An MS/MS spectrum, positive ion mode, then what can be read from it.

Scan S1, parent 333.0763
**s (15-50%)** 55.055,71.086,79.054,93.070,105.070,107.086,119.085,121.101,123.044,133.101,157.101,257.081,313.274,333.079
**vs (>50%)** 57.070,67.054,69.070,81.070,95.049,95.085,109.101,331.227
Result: Ion formula probably C20H13O5+. The call may need more than this one scan. tR 0.0 min.

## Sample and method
Organism listed for the study: Alternaria
MS platform: Q Exactive
Study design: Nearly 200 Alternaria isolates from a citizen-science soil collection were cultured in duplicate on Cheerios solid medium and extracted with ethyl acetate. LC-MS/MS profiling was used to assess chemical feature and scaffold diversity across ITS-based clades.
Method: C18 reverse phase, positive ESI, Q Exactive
Extract: ethyl acetate
Data set: Chemical and Genetic Fungal Diversity
